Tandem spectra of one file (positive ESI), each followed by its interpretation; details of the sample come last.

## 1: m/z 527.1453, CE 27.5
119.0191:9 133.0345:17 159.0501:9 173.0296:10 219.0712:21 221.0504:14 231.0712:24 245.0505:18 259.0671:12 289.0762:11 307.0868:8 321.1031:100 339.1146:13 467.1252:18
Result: Precursor loses C2H4O2 to 467.1252. Ranked ion formulas (unconfirmed): C24H28N2NaO8S+ 0.21.

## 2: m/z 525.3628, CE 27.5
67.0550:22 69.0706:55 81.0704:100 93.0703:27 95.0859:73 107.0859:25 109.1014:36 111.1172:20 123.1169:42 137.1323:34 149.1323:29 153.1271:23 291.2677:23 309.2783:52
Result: Low-mass fragments fit 149.1323 C11H17+, 137.1323 C10H17+, 123.1169 C9H15+, 111.1172 C8H15+, 109.1014 C8H13+, 107.0859 C8H11+, 95.0859 C7H11+, 93.0703 C7H9+, 81.0704 C6H9+.

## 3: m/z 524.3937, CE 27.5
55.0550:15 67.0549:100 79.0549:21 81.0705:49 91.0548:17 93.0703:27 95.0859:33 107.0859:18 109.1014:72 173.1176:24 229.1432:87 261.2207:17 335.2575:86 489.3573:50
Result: Tentative composition C30H54NO6+.
Annotated peaks: 55.0550: C4H7+; 67.0549: C5H7+; 79.0549: C6H7+; 81.0705: C6H9+; 91.0548: C7H7+; 93.0703: C7H9+; 95.0859: C7H11+; 107.0859: C8H11+; 109.1014: C8H13+; 173.1176: C9H17O3+; 229.1432: C12H21O4+; 261.2207: C18H29O+; 335.2575: C21H35O3+ (C9H19NO3 lost); 489.3573: C30H49O5+ (H2O + NH3 lost)

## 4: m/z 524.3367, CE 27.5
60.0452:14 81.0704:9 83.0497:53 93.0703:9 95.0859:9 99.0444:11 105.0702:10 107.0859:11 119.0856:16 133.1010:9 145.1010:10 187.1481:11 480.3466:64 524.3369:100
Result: Tentative composition C32H46NO5+. (p = 0.81).
Annotated peaks: 60.0452: C2H6NO+; 81.0704: C6H9+; 83.0497: C5H7O+; 93.0703: C7H9+; 95.0859: C7H11+; 99.0444: C5H7O2+; 105.0702: C8H9+; 107.0859: C8H11+; 119.0856: C9H11+; 133.1010: C10H13+; 145.1010: C11H13+; 187.1481: C14H19+; 480.3466: C31H46NO3+ (CO2 lost); 524.3369: C32H46NO5+ (precursor)

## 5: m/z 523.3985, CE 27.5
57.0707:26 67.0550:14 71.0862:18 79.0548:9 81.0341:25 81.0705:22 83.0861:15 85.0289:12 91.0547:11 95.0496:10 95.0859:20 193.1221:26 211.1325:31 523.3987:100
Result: Tentative composition C31H55O6+. (p = 0.81).
Annotated peaks: 57.0707: C4H9+; 67.0550: C5H7+; 71.0862: C5H11+; 79.0548: C6H7+; 81.0341: C5H5O+; 81.0705: C6H9+; 83.0861: C6H11+; 85.0289: C4H5O2+; 91.0547: C7H7+; 95.0496: C6H7O+; 95.0859: C7H11+; 193.1221: C12H17O2+; 211.1325: C12H19O3+; 523.3987: C31H55O6+ (precursor)

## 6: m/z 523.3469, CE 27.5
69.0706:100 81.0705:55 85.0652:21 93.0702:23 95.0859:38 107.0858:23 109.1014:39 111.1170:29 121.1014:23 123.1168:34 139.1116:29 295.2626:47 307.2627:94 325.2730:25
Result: Ranked ion formulas (unconfirmed): C26H51O10+ 0.54. If right, neutral C26H50O10, [M+H]+. Assuming C26H51O10+: fragment formulas: 325.2730 C20H37O3+, 295.2626 C19H35O2+, 139.1116 C9H15O+, 123.1168 C9H15+, 121.1014 C9H13+, 111.1170 C8H15+, 109.1014 C8H13+, 107.0858 C8H11+, 95.0859 C7H11+, 93.0702 C7H9+, 85.0652 C5H9O+, 81.0705 C6H9+, 69.0706 C5H9+.

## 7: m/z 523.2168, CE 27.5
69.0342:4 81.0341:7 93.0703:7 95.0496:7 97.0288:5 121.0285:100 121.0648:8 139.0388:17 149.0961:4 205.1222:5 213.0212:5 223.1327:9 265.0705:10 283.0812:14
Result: Tentative composition C26H35O11+. The call may need more than this one scan. (p = 0.81).
Annotated peaks: 81.0341: C5H5O+; 93.0703: C7H9+; 95.0496: C6H7O+; 97.0288: C5H5O2+; 121.0285: C7H5O2+; 121.0648: C8H9O+; 139.0388: C7H7O3+; 149.0961: C10H13O+; 205.1222: C13H17O2+; 223.1327: C13H19O3+; 265.0705: C13H13O6+; 283.0812: C13H15O7+

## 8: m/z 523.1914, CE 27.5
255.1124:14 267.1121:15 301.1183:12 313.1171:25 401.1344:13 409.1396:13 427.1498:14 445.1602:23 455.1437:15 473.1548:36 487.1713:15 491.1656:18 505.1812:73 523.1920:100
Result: Precursor loses H2O to 505.1812, CH4O to 491.1656, 2 H2O to 487.1713. Ranked ion formulas (unconfirmed): C24H31N2O11+ 0.85. Assuming C24H31N2O11+: fragments: 505.1812 C24H29N2O10+, 491.1656 C23H27N2O10+, 487.1713 C24H27N2O9+, 473.1548 C23H25N2O9+, 455.1437 C23H23N2O8+, 445.1602 C22H25N2O8+, 427.1498 C22H23N2O7+, 409.1396 C22H21N2O6+, 401.1344 C20H21N2O7+, 301.1183 C16H17N2O4+, 267.1121 C16H15N2O2+, 255.1124 C15H15N2O2+.

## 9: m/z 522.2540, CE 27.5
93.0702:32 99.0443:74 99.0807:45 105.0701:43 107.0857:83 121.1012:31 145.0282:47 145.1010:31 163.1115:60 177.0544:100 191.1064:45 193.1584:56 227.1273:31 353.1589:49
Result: Low-mass fragments fit 145.1010 C11H13+, 121.1012 C9H13+, 107.0857 C8H11+, 105.0701 C8H9+, 99.0807 C6H11O+, 99.0443 C5H7O2+, 93.0702 C7H9+.

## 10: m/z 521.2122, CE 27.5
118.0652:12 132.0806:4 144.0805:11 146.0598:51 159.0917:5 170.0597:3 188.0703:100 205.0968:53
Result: Ranked ion formulas (unconfirmed): C25H33N2O10+ 0.54. Assuming C25H33N2O10+: peaks explained: 205.0968 C11H13N2O2+, 188.0703 C11H10NO2+, 159.0917 C10H11N2+, 146.0598 C9H8NO+, 144.0805 C10H10N+, 132.0806 C9H10N+, 118.0652 C8H8N+.

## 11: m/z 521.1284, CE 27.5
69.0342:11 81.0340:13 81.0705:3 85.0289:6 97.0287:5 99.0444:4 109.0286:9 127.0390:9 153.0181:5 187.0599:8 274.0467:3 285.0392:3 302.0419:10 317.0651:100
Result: Likely formula C24H24O13 ([M+H]+, ion C24H25O13+). Likely class: Flavonoids. (p = 0.98).
Annotated peaks: 69.0342: C4H5O+; 81.0340: C5H5O+; 85.0289: C4H5O2+; 97.0287: C5H5O2+; 99.0444: C5H7O2+; 109.0286: C6H5O2+; 127.0390: C6H7O3+; 153.0181: C7H5O4+; 187.0599: C8H11O5+; 302.0419: C15H10O7+•; 317.0651: C16H13O7+
Possible structures for C24H24O13 [M+H]+ (probability): isorhamnetin 3-(6''-acetylgalactoside), COc1cc(-c2oc3cc(O)cc(O)c3c(=O)c2OC2OC(COC(C)=O)C(O)C(O)C2O)ccc1O, p=0.15; something else, p=0.85

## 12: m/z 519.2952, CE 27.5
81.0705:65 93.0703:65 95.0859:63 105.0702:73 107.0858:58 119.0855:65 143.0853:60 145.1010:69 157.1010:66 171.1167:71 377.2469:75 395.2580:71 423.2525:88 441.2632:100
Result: Tentative composition C29H43O8+. (p = 0.84).
Annotated peaks: 81.0705: C6H9+; 93.0703: C7H9+; 95.0859: C7H11+; 105.0702: C8H9+; 107.0858: C8H11+; 119.0855: C9H11+; 143.0853: C11H11+; 145.1010: C11H13+; 157.1010: C12H13+; 171.1167: C13H15+; 377.2469: C26H33O2+ (C3H10O6 lost); 395.2580: C26H35O3+ (C3H8O5 lost); 423.2525: C27H35O4+ (C2H8O4 lost); 441.2632: C27H37O5+ (C2H6O3 lost)

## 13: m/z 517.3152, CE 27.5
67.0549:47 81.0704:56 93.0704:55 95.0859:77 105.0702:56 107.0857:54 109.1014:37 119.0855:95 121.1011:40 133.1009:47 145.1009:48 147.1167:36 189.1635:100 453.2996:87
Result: Precursor loses CH2O2 + H2O to 453.2996. Low-mass fragments fit 147.1167 C11H15+, 145.1009 C11H13+, 133.1009 C10H13+, 121.1011 C9H13+, 119.0855 C9H11+, 109.1014 C8H13+, 107.0857 C8H11+, 105.0702 C8H9+, 95.0859 C7H11+, 93.0704 C7H9+, 81.0704 C6H9+, 67.0549 C5H7+.

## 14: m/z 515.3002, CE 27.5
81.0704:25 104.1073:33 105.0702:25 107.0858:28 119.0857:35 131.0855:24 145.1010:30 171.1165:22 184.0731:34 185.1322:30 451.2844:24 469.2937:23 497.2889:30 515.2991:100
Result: Precursor loses CH2O2 + H2O to 451.2844. Low-mass fragments fit 171.1165 C13H15+, 145.1010 C11H13+, 131.0855 C10H11+, 119.0857 C9H11+, 107.0858 C8H11+, 105.0702 C8H9+, 104.1073 C5H14NO+, 81.0704 C6H9+.

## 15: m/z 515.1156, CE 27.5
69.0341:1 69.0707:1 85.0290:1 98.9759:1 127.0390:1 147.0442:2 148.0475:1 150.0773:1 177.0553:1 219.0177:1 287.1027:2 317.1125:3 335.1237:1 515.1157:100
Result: Low-mass fragments fit 150.0773 C6H8N5+, 127.0390 C6H7O3+, 85.0290 C4H5O2+, 69.0341 C4H5O+.

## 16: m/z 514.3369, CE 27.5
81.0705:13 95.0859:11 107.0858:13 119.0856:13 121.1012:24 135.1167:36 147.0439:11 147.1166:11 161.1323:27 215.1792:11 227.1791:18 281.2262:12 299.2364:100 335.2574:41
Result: Likely formula C27H44O8 ([M+NH4]+, ion C27H48NO8+). (p = 0.85).
Annotated peaks: 81.0705: C6H9+; 95.0859: C7H11+; 107.0858: C8H11+; 119.0856: C9H11+; 121.1012: C9H13+; 135.1167: C10H15+; 147.0439: C9H7O2+; 147.1166: C11H15+; 161.1323: C12H17+; 215.1792: C16H23+; 227.1791: C17H23+; 281.2262: C21H29+; 335.2574: C21H35O3+ (C6H13NO5 lost)
Possible structures for C27H44O8 [M+NH4]+ (probability): CC12CCC(OC3OC(CO)C(O)C(O)C3O)CC1CCC1C2CCC2(C)C(C(=O)CO)CCC12, p=0.06; CC12CCC(O)CC1CCC1C2CCC2(C)C(C(=O)COC3OC(CO)C(O)C(O)C3O)CCC12 (in silico), p=0.04; something else, p=0.90

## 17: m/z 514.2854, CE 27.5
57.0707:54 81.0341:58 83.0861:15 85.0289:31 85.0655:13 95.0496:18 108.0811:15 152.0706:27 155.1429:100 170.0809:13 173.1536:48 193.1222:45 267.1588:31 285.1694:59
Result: Tentative composition C22H44NO12+. (p = 0.84).
Annotated peaks: 57.0707: C4H9+; 81.0341: C5H5O+; 83.0861: C6H11+; 85.0289: C4H5O2+; 85.0655: C5H9O+; 95.0496: C6H7O+; 152.0706: C8H10NO2+; 155.1429: C10H19O+; 170.0809: C8H12NO3+; 173.1536: C10H21O2+; 193.1222: C12H17O2+; 267.1588: C15H23O4+

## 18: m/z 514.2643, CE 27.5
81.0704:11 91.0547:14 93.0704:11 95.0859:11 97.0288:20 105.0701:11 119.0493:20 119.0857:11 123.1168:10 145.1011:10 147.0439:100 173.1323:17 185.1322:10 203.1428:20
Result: Likely formula C25H36O10 ([M+NH4]+, ion C25H40NO10+). (p = 0.78).
Annotated peaks: 81.0704: C6H9+; 91.0547: C7H7+; 93.0704: C7H9+; 95.0859: C7H11+; 97.0288: C5H5O2+; 105.0701: C8H9+; 119.0493: C8H7O+; 119.0857: C9H11+; 123.1168: C9H15+; 145.1011: C11H13+; 147.0439: C9H7O2+; 173.1323: C13H17+; 185.1322: C14H17+; 203.1428: C14H19O+

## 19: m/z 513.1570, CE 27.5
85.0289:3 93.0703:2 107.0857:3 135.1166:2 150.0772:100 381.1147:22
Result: Precursor loses C5H8O4 to 381.1147. Low-mass fragments fit 150.0772 C6H8N5+.

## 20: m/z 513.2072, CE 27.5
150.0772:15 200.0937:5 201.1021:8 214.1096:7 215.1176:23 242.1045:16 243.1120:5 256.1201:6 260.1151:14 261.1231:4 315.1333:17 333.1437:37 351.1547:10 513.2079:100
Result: Precursor loses C6H10O5 to 351.1547, C6H12O6 to 333.1437. Low-mass fragments fit 150.0772 C6H8N5+.

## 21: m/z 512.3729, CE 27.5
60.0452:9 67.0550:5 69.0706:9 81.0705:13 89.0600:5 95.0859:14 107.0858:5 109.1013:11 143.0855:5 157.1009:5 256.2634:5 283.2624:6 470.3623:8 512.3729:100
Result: Tentative composition C32H50NO4+. (p = 0.86).
Annotated peaks: 60.0452: C2H6NO+; 67.0550: C5H7+; 69.0706: C5H9+; 81.0705: C6H9+; 95.0859: C7H11+; 107.0858: C8H11+; 109.1013: C8H13+; 143.0855: C11H11+; 157.1009: C12H13+; 256.2634: C16H34NO+; 283.2624: C18H35O2+; 470.3623: C30H48NO3+ (C2H2O lost); 512.3729: C32H50NO4+ (precursor)

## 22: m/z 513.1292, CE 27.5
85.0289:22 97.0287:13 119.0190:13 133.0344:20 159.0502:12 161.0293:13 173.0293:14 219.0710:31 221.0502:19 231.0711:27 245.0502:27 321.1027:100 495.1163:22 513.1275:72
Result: Ranked ion formulas (unconfirmed): C23H26N2NaO8S+ 0.69. If right, neutral C23H26N2O8S, [M+Na]+. Assuming C23H26N2NaO8S+: main product ions: 173.0293 C3H9O8+, 97.0287 C5H5O2+, 85.0289 C4H5O2+.

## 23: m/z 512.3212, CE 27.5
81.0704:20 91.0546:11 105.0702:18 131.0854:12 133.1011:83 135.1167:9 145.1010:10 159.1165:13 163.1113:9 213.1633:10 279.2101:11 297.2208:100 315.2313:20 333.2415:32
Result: Likely formula C27H42O8 ([M+NH4]+, ion C27H46NO8+). Likely class: Steroids and steroid derivatives. (p = 0.94).
Annotated peaks: 81.0704: C6H9+; 91.0546: C7H7+; 105.0702: C8H9+; 131.0854: C10H11+; 133.1011: C10H13+; 135.1167: C10H15+; 145.1010: C11H13+; 159.1165: C12H15+; 163.1113: C11H15O+; 213.1633: C16H21+; 279.2101: C21H27+; 315.2313: C21H31O2+ (C6H15NO6 lost); 333.2415: C21H33O3+ (C6H13NO5 lost)

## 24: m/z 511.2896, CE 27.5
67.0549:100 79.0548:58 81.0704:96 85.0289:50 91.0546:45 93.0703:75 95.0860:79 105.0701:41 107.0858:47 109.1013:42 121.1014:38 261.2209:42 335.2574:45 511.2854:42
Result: Tentative composition C27H43O9+. (p = 0.81).
Annotated peaks: 67.0549: C5H7+; 79.0548: C6H7+; 81.0704: C6H9+; 85.0289: C4H5O2+; 91.0546: C7H7+; 93.0703: C7H9+; 95.0860: C7H11+; 105.0701: C8H9+; 107.0858: C8H11+; 109.1013: C8H13+; 121.1014: C9H13+; 261.2209: C18H29O+; 335.2574: C21H35O3+ (C6H8O6 lost); 511.2854: C27H43O9+ (precursor)

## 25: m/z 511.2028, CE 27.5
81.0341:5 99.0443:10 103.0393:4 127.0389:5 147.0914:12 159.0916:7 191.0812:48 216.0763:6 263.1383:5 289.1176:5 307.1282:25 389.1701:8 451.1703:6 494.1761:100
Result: Precursor loses NH3 to 494.1761. Ranked ion formulas (unconfirmed): C22H31N4O10+ 0.74. Assuming C22H31N4O10+: fragment formulas: 494.1761 C22H28N3O10+, 451.1703 C21H27N2O9+, 389.1701 C20H25N2O6+, 307.1282 C15H19N2O5+, 289.1176 C15H17N2O4+, 263.1383 C14H19N2O3+, 216.0763 C11H10N3O2+, 191.0812 C10H11N2O2+, 159.0916 C10H11N2+, 147.0914 C9H11N2+, 127.0389 C6H7O3+, 103.0393 C4H7O3+, 99.0443 C5H7O2+, 81.0341 C5H5O+.

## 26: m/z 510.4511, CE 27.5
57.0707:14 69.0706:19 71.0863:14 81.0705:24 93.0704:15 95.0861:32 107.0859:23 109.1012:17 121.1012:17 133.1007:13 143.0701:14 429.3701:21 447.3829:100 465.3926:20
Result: Tentative composition C31H60NO4+. (p = 0.60).
Annotated peaks: 57.0707: C4H9+; 69.0706: C5H9+; 71.0863: C5H11+; 81.0705: C6H9+; 93.0704: C7H9+; 95.0861: C7H11+; 107.0859: C8H11+; 109.1012: C8H13+; 121.1012: C9H13+; 133.1007: C10H13+; 143.0701: C7H11O3+; 447.3829: C29H51O3+ (C2H9NO lost); 465.3926: C29H53O4+ (C2H7N lost)

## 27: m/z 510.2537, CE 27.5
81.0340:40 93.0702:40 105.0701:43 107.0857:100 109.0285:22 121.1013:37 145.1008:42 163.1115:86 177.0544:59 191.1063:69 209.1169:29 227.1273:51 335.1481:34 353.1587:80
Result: Likely formula C22H36O12 ([M+NH4]+, ion C22H40NO12+). (p = 0.84).
Annotated peaks: 81.0340: C5H5O+; 93.0702: C7H9+; 105.0701: C8H9+; 107.0857: C8H11+; 109.0285: C6H5O2+; 121.1013: C9H13+; 145.1008: C11H13+; 163.1115: C11H15O+; 177.0544: C10H9O3+; 191.1063: C12H15O2+; 209.1169: C12H17O3+; 227.1273: C12H19O4+

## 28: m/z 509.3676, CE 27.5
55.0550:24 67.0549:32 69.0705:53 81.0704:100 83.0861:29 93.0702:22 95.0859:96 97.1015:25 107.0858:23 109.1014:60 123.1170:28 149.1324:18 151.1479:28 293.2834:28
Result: Tentative composition C26H53O9+. (p = 0.58).
Annotated peaks: 55.0550: C4H7+; 67.0549: C5H7+; 69.0705: C5H9+; 81.0704: C6H9+; 83.0861: C6H11+; 93.0702: C7H9+; 95.0859: C7H11+; 97.1015: C7H13+; 107.0858: C8H11+; 109.1014: C8H13+; 123.1170: C9H15+; 149.1324: C11H17+; 151.1479: C11H19+

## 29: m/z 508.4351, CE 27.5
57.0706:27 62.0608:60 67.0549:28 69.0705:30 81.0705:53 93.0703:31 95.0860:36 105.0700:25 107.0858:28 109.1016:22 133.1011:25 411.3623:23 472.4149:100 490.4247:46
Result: Precursor loses H2O to 490.4247, 2 H2O to 472.4149. Low-mass fragments fit 133.1011 C10H13+, 109.1016 C8H13+, 107.0858 C8H11+, 105.0700 C8H9+, 95.0860 C7H11+, 93.0703 C7H9+, 81.0705 C6H9+, 69.0705 C5H9+, 67.0549 C5H7+.
